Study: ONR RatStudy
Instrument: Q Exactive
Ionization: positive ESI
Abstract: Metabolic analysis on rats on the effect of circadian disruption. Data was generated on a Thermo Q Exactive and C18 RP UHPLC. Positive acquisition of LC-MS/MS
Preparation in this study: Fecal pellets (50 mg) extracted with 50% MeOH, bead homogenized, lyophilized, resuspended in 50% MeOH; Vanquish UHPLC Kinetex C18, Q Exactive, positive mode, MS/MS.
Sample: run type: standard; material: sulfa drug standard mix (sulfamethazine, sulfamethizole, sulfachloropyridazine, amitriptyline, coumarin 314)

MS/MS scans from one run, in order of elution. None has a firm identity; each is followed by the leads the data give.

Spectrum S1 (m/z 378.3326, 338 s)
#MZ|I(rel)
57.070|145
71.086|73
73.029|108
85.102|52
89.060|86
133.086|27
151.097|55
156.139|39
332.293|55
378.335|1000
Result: Losses from the precursor: C2H6O to 332.293. Small ions: 89.060 C4H9O2+, 85.102 C6H13+, 73.029 C3H5O2+, 71.086 C5H11+, 57.070 C4H9+. Commonly read as 89.060 (polyethylene glycol unit), though other structures fit.

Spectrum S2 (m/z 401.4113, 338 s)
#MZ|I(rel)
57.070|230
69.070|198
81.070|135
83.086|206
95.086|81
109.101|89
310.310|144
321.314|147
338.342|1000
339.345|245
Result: Best ion formula, uncertain: C24H53N2O2+.
Fragment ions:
  57.070 = C4H9+
  69.070 = C5H9+
  81.070 = C6H9+
  83.086 = C6H11+
  95.086 = C7H11+
  109.101 = C8H13+
  338.342 = C22H44NO+ (loss of C2H9NO)

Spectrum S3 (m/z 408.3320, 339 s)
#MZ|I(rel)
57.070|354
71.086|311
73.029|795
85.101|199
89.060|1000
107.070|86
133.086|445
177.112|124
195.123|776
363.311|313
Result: Tentatively 2-[2-[2-(2-dodecoxyethoxy)ethoxy]ethoxy]ethyl formate, CCCCCCCCCCCCOCCOCCOCCOCCOC=O or a related isomer (C21H42O6, [M+NH4]+).
Fragment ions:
  57.070 = C4H9+
  71.086 = C5H11+
  73.029 = C3H5O2+
  85.101 = C6H13+
  107.070 = C4H11O3+
  195.123 = C8H19O5+
  363.311 = C20H43O5+ (loss of CH3NO)
Possible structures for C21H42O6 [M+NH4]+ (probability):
  2-[2-[2-(2-dodecoxyethoxy)ethoxy]ethoxy]ethyl formate, CCCCCCCCCCCCOCCOCCOCCOCCOC=O 70%
  not listed 30%

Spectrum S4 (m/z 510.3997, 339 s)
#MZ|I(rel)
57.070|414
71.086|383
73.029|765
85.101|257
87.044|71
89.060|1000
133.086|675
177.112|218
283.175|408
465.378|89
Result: Likely formula C26H52O8 ([M+NH4]+, ion C26H56NO8+). This scan alone may not settle the call.
Fragment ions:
  57.070 = C4H9+
  71.086 = C5H11+
  73.029 = C3H5O2+
  85.101 = C6H13+
  87.044 = C4H7O2+
  89.060 = C4H9O2+
  133.086 = C6H13O3+
  177.112 = C8H17O4+
  283.175 = C12H27O7+
  465.378 = C25H53O7+ (loss of CH3NO)
Possible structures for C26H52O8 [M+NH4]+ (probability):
  CCCCCCCCCCCCCC(=O)OCCOCCOCCOCCOCCOCCO 25%
  not listed 75%

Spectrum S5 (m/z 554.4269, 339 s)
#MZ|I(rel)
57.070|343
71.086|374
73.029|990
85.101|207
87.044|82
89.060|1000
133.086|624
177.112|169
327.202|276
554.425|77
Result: Likely formula C28H56O9 ([M+NH4]+, ion C28H60NO9+). This scan alone may not settle the call.
Fragment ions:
  57.070 = C4H9+
  71.086 = C5H11+
  73.029 = C3H5O2+
  85.101 = C6H13+
  87.044 = C4H7O2+
  89.060 = C4H9O2+
  133.086 = C6H13O3+
  177.112 = C8H17O4+
  327.202 = C14H31O8+
  554.425 = precursor
Possible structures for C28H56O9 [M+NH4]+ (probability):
  CCCCCCCCCCCCCC(=O)OCCOCCOCCOCCOCCOCCOCCO 23%
  not listed 77%

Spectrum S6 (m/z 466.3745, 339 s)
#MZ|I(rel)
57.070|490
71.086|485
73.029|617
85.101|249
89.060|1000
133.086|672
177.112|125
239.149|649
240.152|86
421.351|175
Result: Likely formula C24H48O7 ([M+NH4]+, ion C24H52NO7+). This scan alone may not settle the call.
Fragment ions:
  57.070 = C4H9+
  71.086 = C5H11+
  73.029 = C3H5O2+
  85.101 = C6H13+
  239.149 = C10H23O6+
  421.351 = C23H49O6+ (loss of CH3NO)
Possible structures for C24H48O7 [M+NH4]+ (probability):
  CCCCCCCCCCCCCC(=O)OCCOCCOCCOCCOCCO 6%
  CCCCCCCCCCCCCOCCOCCOCCOCCOCCOC=O (in silico) 5%
  CCCCCCCCCCCCOCCOCCOCCOCCOCCOC(C)=O 3%
  not listed 86%

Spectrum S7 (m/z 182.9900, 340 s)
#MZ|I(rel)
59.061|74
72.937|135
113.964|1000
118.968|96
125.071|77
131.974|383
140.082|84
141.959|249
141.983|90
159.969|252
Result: Likely inorganic or metal-containing ion.

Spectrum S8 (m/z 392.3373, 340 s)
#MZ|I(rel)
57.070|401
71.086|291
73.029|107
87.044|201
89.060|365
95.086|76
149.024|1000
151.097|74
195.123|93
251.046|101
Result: Best ion formula, uncertain: C21H46NO5+. This scan alone may not settle the call.
Fragment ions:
  57.070 = C4H9+
  71.086 = C5H11+
  73.029 = C3H5O2+
  87.044 = C4H7O2+
  95.086 = C7H11+
  151.097 = C6H15O4+
  195.123 = C8H19O5+ (loss of C13H27N)
Possible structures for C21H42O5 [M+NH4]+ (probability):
  CCCCCCCCCCCCCCOCCOCCOCCOC=O (in silico) 11%
  not listed 89%

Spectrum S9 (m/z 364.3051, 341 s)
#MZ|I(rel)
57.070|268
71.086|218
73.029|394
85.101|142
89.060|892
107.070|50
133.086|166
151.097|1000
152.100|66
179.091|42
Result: Tentatively 2-[2-(2-dodecoxyethoxy)ethoxy]ethyl formate, CCCCCCCCCCCCOCCOCCOCCOC=O or a related isomer (C19H38O5, [M+NH4]+). This scan alone may not settle the call.
Fragment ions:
  57.070 = C4H9+
  71.086 = C5H11+
  73.029 = C3H5O2+
  85.101 = C6H13+
  107.070 = C4H11O3+
  151.097 = C6H15O4+
  179.091 = C7H15O5+ (loss of C12H27N)
Possible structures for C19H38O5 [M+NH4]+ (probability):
  2-[2-(2-dodecoxyethoxy)ethoxy]ethyl formate, CCCCCCCCCCCCOCCOCCOCCOC=O 63%
  not listed 37%

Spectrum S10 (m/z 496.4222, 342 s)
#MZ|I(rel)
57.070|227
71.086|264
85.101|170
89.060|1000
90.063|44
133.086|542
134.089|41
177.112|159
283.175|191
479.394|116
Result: Tentatively 3,6,9,12,15,18-Hexaoxadotriacontan-1-ol, CCCCCCCCCCCCCCOCCOCCOCCOCCOCCOCCO or a related isomer (C26H54O7, [M+NH4]+).
Fragment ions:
  57.070 = C4H9+
  71.086 = C5H11+
  85.101 = C6H13+
  283.175 = C12H27O7+
  479.394 = C26H55O7+ (loss of NH3)
Possible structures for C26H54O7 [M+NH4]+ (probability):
  3,6,9,12,15,18-Hexaoxadotriacontan-1-ol, CCCCCCCCCCCCCCOCCOCCOCCOCCOCCOCCO 59%
  not listed 41%

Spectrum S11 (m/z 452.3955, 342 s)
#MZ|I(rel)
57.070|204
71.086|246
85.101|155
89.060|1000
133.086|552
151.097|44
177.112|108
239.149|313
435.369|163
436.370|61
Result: Tentatively CCCCCCCCCCCCCCOCCOCCOCCOCCOCCO or a related isomer (C24H50O6, [M+NH4]+).
Fragment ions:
  57.070 = C4H9+
  71.086 = C5H11+
  85.101 = C6H13+
  151.097 = C6H15O4+
  239.149 = C10H23O6+
  435.369 = C24H51O6+ (loss of NH3)
Possible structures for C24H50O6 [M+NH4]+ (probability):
  CCCCCCCCCCCCCCOCCOCCOCCOCCOCCO 67%
  not listed 33%

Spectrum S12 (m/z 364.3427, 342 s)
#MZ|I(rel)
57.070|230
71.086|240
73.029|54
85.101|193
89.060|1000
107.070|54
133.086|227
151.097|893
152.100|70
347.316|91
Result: [M+NH4]+ of C20H42O4; probably 2-[2-(2-tetradecoxyethoxy)ethoxy]ethanol, CCCCCCCCCCCCCCOCCOCCOCCO or a near isomer. Class: Organooxygen compounds.
Fragment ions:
  57.070 = C4H9+
  71.086 = C5H11+
  73.029 = C3H5O2+
  85.101 = C6H13+
  107.070 = C4H11O3+
  151.097 = C6H15O4+
  347.316 = C20H43O4+ (loss of NH3)
Possible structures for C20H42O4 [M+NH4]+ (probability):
  2-[2-(2-tetradecoxyethoxy)ethoxy]ethanol, CCCCCCCCCCCCCCOCCOCCOCCO 71%
  not listed 29%

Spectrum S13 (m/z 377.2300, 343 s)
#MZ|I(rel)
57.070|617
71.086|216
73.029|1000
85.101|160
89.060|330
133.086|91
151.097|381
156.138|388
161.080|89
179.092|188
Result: Candidate ion formulas, none certain: C17H33N2O7+ (score 0.12, explains 92%). Small ions: 89.060 C4H9O2+, 85.101 C6H13+, 73.029 C3H5O2+, 71.086 C5H11+, 57.070 C4H9+. Commonly read as 89.060 (polyethylene glycol unit), though other structures fit.

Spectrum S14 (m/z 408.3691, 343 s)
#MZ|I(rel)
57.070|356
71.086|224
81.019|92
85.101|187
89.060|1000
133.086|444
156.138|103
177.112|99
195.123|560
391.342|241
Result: Tentatively 2-[2-[2-(2-tetradecoxyethoxy)ethoxy]ethoxy]ethanol, CCCCCCCCCCCCCCOCCOCCOCCOCCO or a related isomer (C22H46O5, [M+NH4]+).
Fragment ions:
  57.070 = C4H9+
  71.086 = C5H11+
  81.019 = CH5O4+
  85.101 = C6H13+
  156.138 = C9H18NO+
  195.123 = C8H19O5+
  391.342 = C22H47O5+ (loss of NH3)
Possible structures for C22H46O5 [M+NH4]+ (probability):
  2-[2-[2-(2-tetradecoxyethoxy)ethoxy]ethoxy]ethanol, CCCCCCCCCCCCCCOCCOCCOCCOCCO 69%
  not listed 31%

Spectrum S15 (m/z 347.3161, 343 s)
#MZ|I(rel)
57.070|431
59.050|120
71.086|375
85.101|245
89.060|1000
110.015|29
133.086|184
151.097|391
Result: [M+H]+ of C20H42O4; probably 2-[2-(2-tetradecoxyethoxy)ethoxy]ethanol, CCCCCCCCCCCCCCOCCOCCOCCO or a near isomer.
Fragment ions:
  57.070 = C4H9+
  59.050 = C3H7O+
  71.086 = C5H11+
  85.101 = C6H13+
  151.097 = C6H15O4+ (loss of C14H28)
Possible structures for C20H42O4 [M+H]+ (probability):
  2-[2-(2-tetradecoxyethoxy)ethoxy]ethanol, CCCCCCCCCCCCCCOCCOCCOCCO 71%
  not listed 29%

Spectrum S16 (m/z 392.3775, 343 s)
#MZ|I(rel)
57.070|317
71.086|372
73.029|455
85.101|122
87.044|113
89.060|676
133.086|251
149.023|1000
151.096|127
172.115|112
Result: Likely formula C22H46O4 ([M+NH4]+, ion C22H50NO4+). This scan alone may not settle the call.
Fragment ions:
  57.070 = C4H9+
  71.086 = C5H11+
  73.029 = C3H5O2+
  85.101 = C6H13+
  87.044 = C4H7O2+
  151.096 = C6H15O4+
Possible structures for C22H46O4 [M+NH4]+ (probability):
  2-[2-(2-hexadecoxyethoxy)ethoxy]ethanol, CCCCCCCCCCCCCCCCOCCOCCOCCO 42%
  2-[2-[2-(2-hexyldecoxy)ethoxy]ethoxy]ethanol, CCCCCCCCC(CCCCCC)COCCOCCOCCO 3%
  not listed 55%

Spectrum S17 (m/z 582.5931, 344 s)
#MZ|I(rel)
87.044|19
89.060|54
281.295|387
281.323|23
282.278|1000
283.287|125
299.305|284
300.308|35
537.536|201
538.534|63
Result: Best ion formula, uncertain: C36H76N3O2+.
Fragment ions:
  281.295 = C18H37N2+
  282.278 = C18H36NO+
  299.305 = C18H39N2O+
  537.536 = C34H69N2O2+ (loss of C2H7N)
  538.534 = C33H68N3O2+ (loss of C3H8)
Possible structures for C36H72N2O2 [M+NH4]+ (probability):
  N-[2-(hexadecanoylamino)ethyl]octadecanamide, CCCCCCCCCCCCCCCCCC(=O)NCCNC(=O)CCCCCCCCCCCCCCC 16%
  not listed 84%

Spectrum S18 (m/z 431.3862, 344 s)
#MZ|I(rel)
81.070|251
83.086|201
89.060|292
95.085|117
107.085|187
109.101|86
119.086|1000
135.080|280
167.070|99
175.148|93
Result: Likely formula C29H50O2 ([M+H]+, ion C29H51O2+). This scan alone may not settle the call.
Fragment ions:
  81.070 = C6H9+
  83.086 = C6H11+
  95.085 = C7H11+
  107.085 = C8H11+
  109.101 = C8H13+
  119.086 = C9H11+
  135.080 = C9H11O+
  175.148 = C13H19+
Possible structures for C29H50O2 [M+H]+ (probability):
  alpha-Tocopherol, Cc1c(C)c2c(c(C)c1O)CCC(C)(CCCC(C)CCCC(C)CCCC(C)C)O2 30%
  CC(C)CCCC(C)C1CCC2(C)C3CCC4C(C)OC(=O)CCC4(C)C3CCC12C 11%
  CC(C)CCCC(C)C1CCC2C3=CCC4C(C)(CO)C(O)CCC4(C)C3CCC21C 5%
  5alpha-Cholestan-3beta-ol, acetate, CC(=O)OC1CCC2(C)C(CCC3C2CCC2(C)C(C(C)CCCC(C)C)CCC32)C1 4%
  not listed 50%

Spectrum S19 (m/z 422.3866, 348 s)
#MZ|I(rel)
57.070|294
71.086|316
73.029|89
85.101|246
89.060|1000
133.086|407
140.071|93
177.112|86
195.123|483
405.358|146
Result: Likely formula C23H48O5 ([M+NH4]+, ion C23H52NO5+). This scan alone may not settle the call.
Fragment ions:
  57.070 = C4H9+
  71.086 = C5H11+
  73.029 = C3H5O2+
  85.101 = C6H13+
  195.123 = C8H19O5+
  405.358 = C23H49O5+ (loss of NH3)
Possible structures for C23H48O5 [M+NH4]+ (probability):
  2-[2-[2-(2-pentadecoxyethoxy)ethoxy]ethoxy]ethanol, CCCCCCCCCCCCCCCOCCOCCOCCOCCO 34%
  not listed 66%

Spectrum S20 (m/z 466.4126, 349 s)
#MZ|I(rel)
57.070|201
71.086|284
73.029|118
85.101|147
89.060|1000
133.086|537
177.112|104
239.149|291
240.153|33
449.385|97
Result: Tentatively CCCCCCCCCCCCCCCOCCOCCOCCOCCOCCO or a related isomer (C25H52O6, [M+NH4]+).
Fragment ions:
  57.070 = C4H9+
  71.086 = C5H11+
  73.029 = C3H5O2+
  85.101 = C6H13+
  239.149 = C10H23O6+
  449.385 = C25H53O6+ (loss of NH3)
Possible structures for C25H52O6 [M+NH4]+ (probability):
  CCCCCCCCCCCCCCCOCCOCCOCCOCCOCCO 58%
  not listed 42%

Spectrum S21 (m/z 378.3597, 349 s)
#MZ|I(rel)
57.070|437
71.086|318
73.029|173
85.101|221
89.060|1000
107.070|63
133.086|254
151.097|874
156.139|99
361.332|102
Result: [M+NH4]+ of C21H44O4; probably 2-[2-(2-pentadecoxyethoxy)ethoxy]ethanol, CCCCCCCCCCCCCCCOCCOCCOCCO or a near isomer. Class: Organooxygen compounds.
Fragment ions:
  57.070 = C4H9+
  71.086 = C5H11+
  73.029 = C3H5O2+
  85.101 = C6H13+
  107.070 = C4H11O3+
  151.097 = C6H15O4+
  156.139 = C9H18NO+
  361.332 = C21H45O4+ (loss of NH3)
Possible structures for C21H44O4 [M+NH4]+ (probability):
  2-[2-(2-pentadecoxyethoxy)ethoxy]ethanol, CCCCCCCCCCCCCCCOCCOCCOCCO 70%
  not listed 30%

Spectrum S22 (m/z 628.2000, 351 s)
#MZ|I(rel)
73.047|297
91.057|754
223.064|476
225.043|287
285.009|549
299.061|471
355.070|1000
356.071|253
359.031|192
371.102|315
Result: Likely siloxane background ion.

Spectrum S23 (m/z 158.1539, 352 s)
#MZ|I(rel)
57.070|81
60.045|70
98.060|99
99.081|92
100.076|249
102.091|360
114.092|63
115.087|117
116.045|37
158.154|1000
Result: Likely formula C9H19NO ([M+H]+, ion C9H20NO+).
Fragment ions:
  57.070 = C4H9+ (loss of C5H11NO)
  60.045 = C2H6NO+ (loss of C7H14)
  99.081 = C6H11O+ (loss of C3H9N)
  100.076 = C5H10NO+ (loss of C4H10)
  102.091 = C5H12NO+ (loss of C4H8)
  114.092 = C6H12NO+ (loss of C3H8)
  158.154 = precursor
Possible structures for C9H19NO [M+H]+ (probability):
  N,N-dibutylformamide, CCCCN(C=O)CCCC 8%
  N-heptylacetamide, CCCCCCCNC(C)=O 5%
  3-methyl-N-propylpentanamide, CCCNC(=O)CC(C)CC 5%
  not listed 82%

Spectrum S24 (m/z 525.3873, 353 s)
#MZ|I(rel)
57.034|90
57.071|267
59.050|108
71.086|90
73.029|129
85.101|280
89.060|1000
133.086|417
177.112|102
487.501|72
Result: Candidate ion formulas, none certain: C29H53N2O6+ (score 0.08, explains 84%). Small ions: 89.060 C4H9O2+, 85.101 C6H13+, 73.029 C3H5O2+, 71.086 C5H11+, 59.050 C3H7O+, 57.071 C4H9+, 57.034 C3H5O+. Commonly read as 89.060 (polyethylene glycol unit), though other structures fit.

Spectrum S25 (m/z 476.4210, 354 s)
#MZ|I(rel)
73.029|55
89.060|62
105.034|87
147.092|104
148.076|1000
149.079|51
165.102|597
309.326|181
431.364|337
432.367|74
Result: Likely formula C29H50N2O2 ([M+NH4]+, ion C29H54N3O2+).
Fragment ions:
  73.029 = C3H5O2+
  105.034 = C7H5O+
  147.092 = C9H11N2+
  148.076 = C9H10NO+
  165.102 = C9H13N2O+
  309.326 = C20H41N2+ (loss of C9H13NO2)
  431.364 = C27H47N2O2+ (loss of C2H7N)
Possible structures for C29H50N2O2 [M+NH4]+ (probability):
  CCCCCCCCCCCCCCCCCCCC(=O)NCCNC(=O)c1ccccc1 (in silico) 22%
  not listed 78%

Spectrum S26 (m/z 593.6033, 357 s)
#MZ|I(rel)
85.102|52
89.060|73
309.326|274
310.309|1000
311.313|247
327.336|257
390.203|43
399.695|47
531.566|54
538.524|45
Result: [M+H]+ of C38H76N2O2; probably CCCCCCCCCCCCCCCCCC(=O)NCCNC(=O)CCCCCCCCCCCCCCCCC or a near isomer. Class: Fatty Acyls.
Fragment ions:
  85.102 = C6H13+
  309.326 = C20H41N2+
  310.309 = C20H40NO+
  327.336 = C20H43N2O+
  531.566 = C36H71N2+ (loss of C2H6O2)
Possible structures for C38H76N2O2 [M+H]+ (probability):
  CCCCCCCCCCCCCCCCCC(=O)NCCNC(=O)CCCCCCCCCCCCCCCCC 74%
  not listed 26%

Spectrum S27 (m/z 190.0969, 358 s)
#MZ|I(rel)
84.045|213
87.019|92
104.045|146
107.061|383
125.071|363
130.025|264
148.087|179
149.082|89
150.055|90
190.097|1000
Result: Best ion formula, uncertain: C10H12N3O+. This scan alone may not settle the call.
Fragment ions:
  84.045 = C4H6NO+ (loss of C6H6N2)
  107.061 = C6H7N2+ (loss of C4H5NO)
  125.071 = C6H9N2O+ (loss of C4H3N)
  148.087 = C8H10N3+ (loss of C2H2O)
  190.097 = precursor
Possible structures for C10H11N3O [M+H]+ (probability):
  Cc1cc(C)n2c(=O)cc(C)nc2n1 (in silico) 12%
  not listed 88%

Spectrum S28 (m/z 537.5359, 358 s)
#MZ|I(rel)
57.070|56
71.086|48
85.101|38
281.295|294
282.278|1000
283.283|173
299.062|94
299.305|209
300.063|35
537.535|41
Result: [M+H]+ of C34H68N2O2; probably N-[2-(hexadecanoylamino)ethyl]hexadecanamide, CCCCCCCCCCCCCCCC(=O)NCCNC(=O)CCCCCCCCCCCCCCC or a near isomer.
Fragment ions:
  57.070 = C4H9+
  71.086 = C5H11+
  281.295 = C18H37N2+
  282.278 = C18H36NO+
  299.305 = C18H39N2O+
  537.535 = precursor
Possible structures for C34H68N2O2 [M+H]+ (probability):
  N-[2-(hexadecanoylamino)ethyl]hexadecanamide, CCCCCCCCCCCCCCCC(=O)NCCNC(=O)CCCCCCCCCCCCCCC 72%
  2-hexyl-N-[2-(2-hexyldecanoylamino)ethyl]decanamide, CCCCCCCCC(CCCCCC)C(=O)NCCNC(=O)C(CCCCCC)CCCCCCCC 4%
  not listed 24%

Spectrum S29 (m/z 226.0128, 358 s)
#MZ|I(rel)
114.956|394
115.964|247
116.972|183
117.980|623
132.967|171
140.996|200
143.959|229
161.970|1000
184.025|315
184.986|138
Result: Likely inorganic or metal-containing ion.

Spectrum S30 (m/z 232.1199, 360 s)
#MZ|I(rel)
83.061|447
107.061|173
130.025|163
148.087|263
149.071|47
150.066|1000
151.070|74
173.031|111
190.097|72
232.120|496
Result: Likely formula C11H13N5O ([M+H]+, ion C11H14N5O+).
Fragment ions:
  83.061 = C4H7N2+ (loss of C7H7N3O)
  107.061 = C6H7N2+ (loss of C5H7N3O)
  148.087 = C8H10N3+ (loss of C3H4N2O)
  149.071 = C8H9N2O+ (loss of C3H5N3)
  150.066 = C7H8N3O+ (loss of C4H6N2)
  190.097 = C10H12N3O+ (loss of CH2N2)
  232.120 = precursor

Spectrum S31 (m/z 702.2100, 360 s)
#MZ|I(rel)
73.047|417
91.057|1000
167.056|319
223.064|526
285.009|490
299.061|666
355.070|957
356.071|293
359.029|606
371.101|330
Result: Likely siloxane background ion.

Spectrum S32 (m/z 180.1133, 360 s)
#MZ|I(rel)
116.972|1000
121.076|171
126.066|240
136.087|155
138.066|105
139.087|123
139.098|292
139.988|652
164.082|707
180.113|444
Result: Best ion formula, uncertain: C9H14N3O+.
Fragment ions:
  121.076 = C7H9N2+ (loss of C2H5NO)
  126.066 = C5H8N3O+ (loss of C4H6)
  136.087 = C7H10N3+ (loss of C2H4O)
  138.066 = C6H8N3O+ (loss of C3H6)
  139.087 = C7H11N2O+ (loss of C2H3N)
  164.082 = C8H10N3O+ (loss of CH4)
  180.113 = precursor

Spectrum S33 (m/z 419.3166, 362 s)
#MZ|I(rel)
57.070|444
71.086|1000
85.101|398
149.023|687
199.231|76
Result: Likely formula C26H42O4 ([M+H]+, ion C26H43O4+).
Fragment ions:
  57.070 = C4H9+
  71.086 = C5H11+
  85.101 = C6H13+
  149.023 = C8H5O3+
Possible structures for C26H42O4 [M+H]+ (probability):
  Diisononyl phthalate, CC(C)CCCCCCOC(=O)c1ccccc1C(=O)OCCCCCCC(C)C 30%
  Bis(3,5,5-trimethylhexyl) phthalate, CC(CCOC(=O)c1ccccc1C(=O)OCCC(C)CC(C)(C)C)CC(C)(C)C 5%
  bis(2,4-dimethylheptyl) benzene-1,2-dicarboxylate, CCCC(C)CC(C)COC(=O)c1ccccc1C(=O)OCC(C)CC(C)CCC 3%
  not listed 62%

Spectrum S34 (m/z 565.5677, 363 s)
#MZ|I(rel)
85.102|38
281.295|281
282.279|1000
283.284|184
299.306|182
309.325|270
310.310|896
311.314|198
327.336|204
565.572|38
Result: [M+H]+ of C36H72N2O2; probably N-[2-(hexadecanoylamino)ethyl]octadecanamide, CCCCCCCCCCCCCCCCCC(=O)NCCNC(=O)CCCCCCCCCCCCCCC or a near isomer. Class: Fatty Acyls.
Fragment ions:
  281.295 = C18H37N2+
  282.279 = C18H36NO+
  299.306 = C18H39N2O+
  309.325 = C20H41N2+
  310.310 = C20H40NO+
  327.336 = C20H43N2O+
  565.572 = precursor
Possible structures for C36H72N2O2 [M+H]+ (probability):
  N-[2-(hexadecanoylamino)ethyl]octadecanamide, CCCCCCCCCCCCCCCCCC(=O)NCCNC(=O)CCCCCCCCCCCCCCC 73%
  not listed 27%
